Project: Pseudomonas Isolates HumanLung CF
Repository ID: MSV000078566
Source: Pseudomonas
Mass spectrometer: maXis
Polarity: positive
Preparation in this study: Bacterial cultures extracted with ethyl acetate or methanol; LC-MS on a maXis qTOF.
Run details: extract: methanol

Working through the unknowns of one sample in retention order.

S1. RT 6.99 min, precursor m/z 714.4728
strong (>30%): 575.5007 [C37H67O4+] 577.5183 [C37H69O4+]
medium (5-30%): 135.1126 149.1354 280.2645 [C18H34NO+] 281.2716 282.2794 [C18H36NO+] 339.2844 576.5087 [C37H68O4+•] 578.5257
Result: Tentatively the lipid PS 32:2 (C38H70NO10P, [M+H-H2O]+).

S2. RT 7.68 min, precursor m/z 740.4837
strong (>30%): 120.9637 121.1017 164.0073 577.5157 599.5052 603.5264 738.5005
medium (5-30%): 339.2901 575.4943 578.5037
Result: Tentative composition C38H72NNaO9P+.

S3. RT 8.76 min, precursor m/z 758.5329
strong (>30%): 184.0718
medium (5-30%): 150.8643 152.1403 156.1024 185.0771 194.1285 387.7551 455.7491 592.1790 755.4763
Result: Tentative composition C41H77NO9P+.

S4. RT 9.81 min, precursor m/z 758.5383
strong (>30%): 184.0736 [C5H15NO4P+]
medium (5-30%): 160.8151 185.0792 209.1389 [C9H21O5+] 299.1949 549.4941 754.5386 755.4428 756.4835 756.5345
Result: Tentative composition C41H77NO9P+.

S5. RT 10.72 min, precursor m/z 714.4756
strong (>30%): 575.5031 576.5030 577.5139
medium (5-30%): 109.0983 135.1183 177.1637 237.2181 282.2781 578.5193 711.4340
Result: Tentative composition C38H69NO9P+.
